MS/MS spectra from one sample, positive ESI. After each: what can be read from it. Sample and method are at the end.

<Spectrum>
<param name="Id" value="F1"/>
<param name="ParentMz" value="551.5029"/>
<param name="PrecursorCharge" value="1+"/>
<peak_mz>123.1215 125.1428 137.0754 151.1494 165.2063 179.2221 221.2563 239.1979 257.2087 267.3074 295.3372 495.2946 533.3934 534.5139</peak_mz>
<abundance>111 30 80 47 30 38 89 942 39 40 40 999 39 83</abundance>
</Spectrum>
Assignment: Ion formula C35H67O4+; adduct and structure open. A better scan would help confirm this. tR 74.8 min.

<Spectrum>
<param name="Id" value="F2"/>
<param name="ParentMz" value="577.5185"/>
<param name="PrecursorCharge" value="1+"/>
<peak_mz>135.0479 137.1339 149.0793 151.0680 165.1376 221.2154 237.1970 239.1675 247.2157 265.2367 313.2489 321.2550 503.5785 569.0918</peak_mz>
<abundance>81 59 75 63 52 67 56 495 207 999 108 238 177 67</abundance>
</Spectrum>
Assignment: Ion formula C37H69O4+; adduct and structure open. A better scan would help confirm this. Much of the strong signal is not assigned to this ion. tR 74.7 min.

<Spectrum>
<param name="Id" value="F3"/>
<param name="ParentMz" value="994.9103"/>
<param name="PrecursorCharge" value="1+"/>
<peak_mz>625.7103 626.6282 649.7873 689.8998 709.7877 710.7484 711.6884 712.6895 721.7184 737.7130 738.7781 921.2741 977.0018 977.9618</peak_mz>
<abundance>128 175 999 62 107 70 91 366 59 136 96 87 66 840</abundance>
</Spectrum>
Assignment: Best ion formula, uncertain: C65H120NO5+. tR 74.1 min.

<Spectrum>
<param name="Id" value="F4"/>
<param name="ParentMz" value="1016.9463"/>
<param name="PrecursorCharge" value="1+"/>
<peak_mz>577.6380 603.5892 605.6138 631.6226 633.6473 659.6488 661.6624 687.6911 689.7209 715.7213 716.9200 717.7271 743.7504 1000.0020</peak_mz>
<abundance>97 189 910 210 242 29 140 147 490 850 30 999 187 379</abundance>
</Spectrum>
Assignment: Best ion formula, uncertain: C65H124NO6+. The selected precursor is its M+2 isotope peak. tR 74.5 min.

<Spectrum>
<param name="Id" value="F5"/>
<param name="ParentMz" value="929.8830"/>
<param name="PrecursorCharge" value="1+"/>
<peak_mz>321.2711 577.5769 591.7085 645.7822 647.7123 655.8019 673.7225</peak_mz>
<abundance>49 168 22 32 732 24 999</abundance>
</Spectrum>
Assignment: Best ion formula, uncertain: C61H117O5+. A better scan would help confirm this. tR 74.3 min.

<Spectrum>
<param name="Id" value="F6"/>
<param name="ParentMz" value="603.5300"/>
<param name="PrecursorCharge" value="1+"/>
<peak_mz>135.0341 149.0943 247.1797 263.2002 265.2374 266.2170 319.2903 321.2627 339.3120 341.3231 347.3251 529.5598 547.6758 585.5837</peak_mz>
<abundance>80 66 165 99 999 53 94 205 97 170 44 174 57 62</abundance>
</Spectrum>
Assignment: Ion formula C39H71O4+; adduct and structure open. A better scan would help confirm this. Much of the strong signal is not assigned to this ion. tR 74.6 min.

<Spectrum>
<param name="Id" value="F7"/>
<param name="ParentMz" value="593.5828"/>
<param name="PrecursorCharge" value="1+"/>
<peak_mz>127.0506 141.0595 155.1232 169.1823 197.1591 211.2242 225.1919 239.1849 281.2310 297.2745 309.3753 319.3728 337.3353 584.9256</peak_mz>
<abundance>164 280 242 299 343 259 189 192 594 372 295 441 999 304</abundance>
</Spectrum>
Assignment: Best ion formula, uncertain: C39H77O3+. A better scan would help confirm this. Much of the strong signal is not assigned to this ion. tR 74.8 min.

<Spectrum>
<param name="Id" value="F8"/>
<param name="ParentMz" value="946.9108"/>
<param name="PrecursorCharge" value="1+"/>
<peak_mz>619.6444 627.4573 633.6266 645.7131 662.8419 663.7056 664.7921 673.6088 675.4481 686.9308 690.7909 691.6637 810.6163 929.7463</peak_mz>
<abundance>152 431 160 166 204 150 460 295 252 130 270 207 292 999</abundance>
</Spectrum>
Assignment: Best ion formula, uncertain: C61H120NO5+. A better scan would help confirm this. tR 74.0 min.

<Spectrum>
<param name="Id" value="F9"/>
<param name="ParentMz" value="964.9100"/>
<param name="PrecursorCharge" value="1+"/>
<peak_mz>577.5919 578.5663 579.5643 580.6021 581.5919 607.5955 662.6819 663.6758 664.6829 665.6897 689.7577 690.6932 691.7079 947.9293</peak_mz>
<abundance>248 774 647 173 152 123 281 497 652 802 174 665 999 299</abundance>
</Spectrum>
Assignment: Best ion formula, uncertain: C61H120NO6+. The selected precursor is its M+2 isotope peak. tR 74.1 min.

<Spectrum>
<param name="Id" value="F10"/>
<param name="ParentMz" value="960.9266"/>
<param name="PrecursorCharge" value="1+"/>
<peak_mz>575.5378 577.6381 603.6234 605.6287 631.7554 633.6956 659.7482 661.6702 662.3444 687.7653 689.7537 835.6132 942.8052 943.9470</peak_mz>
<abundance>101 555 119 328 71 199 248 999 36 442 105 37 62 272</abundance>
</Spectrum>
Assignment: Best ion formula, uncertain: C62H122NO5+. tR 74.9 min.

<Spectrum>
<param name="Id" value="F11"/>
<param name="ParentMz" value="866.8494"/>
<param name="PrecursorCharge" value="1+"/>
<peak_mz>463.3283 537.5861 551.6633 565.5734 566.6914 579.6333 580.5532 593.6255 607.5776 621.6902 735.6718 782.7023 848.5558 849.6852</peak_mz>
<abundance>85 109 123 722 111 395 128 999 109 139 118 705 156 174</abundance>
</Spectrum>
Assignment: Best ion formula, uncertain: C55H112NO5+. A better scan would help confirm this. tR 74.6 min.

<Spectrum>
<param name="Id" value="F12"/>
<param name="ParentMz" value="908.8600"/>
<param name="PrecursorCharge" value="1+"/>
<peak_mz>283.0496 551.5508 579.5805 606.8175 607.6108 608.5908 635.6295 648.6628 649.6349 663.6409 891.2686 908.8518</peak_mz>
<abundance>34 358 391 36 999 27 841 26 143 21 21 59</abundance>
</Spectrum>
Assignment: Best ion formula, uncertain: C57H114NO6+. A better scan would help confirm this. tR 74.4 min.

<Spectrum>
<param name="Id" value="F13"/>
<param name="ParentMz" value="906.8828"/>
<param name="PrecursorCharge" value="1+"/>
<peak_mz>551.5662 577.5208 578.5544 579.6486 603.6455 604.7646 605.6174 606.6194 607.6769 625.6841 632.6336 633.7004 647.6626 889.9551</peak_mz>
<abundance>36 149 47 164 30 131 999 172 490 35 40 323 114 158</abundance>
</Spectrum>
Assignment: Best ion formula, uncertain: C58H116NO5+. A better scan would help confirm this. tR 74.3 min.

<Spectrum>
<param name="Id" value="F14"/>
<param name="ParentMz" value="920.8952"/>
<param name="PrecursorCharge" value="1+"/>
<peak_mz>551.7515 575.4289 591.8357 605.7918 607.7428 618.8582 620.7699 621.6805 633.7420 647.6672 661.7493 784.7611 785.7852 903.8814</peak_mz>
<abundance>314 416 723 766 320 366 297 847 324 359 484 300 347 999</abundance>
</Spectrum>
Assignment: Best ion formula, uncertain: C59H118NO5+. A better scan would help confirm this. tR 74.5 min.

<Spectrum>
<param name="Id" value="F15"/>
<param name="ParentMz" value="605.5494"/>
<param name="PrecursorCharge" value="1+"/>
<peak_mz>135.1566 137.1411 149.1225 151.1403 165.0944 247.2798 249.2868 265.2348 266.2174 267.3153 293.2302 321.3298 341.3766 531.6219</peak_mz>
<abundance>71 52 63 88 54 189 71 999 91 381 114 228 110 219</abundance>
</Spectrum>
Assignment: Best ion formula, uncertain: C39H73O4+. A better scan would help confirm this. Much of the strong signal is not assigned to this ion. tR 74.7 min.

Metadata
Organism or sample type: Homo sapiens
MS platform: LTQ Orbitrap Velos
Study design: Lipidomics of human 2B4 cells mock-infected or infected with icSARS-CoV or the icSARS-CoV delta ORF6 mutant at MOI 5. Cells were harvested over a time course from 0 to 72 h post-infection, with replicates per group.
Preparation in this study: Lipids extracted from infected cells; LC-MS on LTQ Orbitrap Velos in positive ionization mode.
Dose: MOI 5
Method: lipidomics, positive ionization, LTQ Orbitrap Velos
Time: 48 h post-infection
Treatment: icSARS-CoV infection
Strain: 2B4
Material: cells
Data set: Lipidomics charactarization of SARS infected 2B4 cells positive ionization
Keywords: proteomics
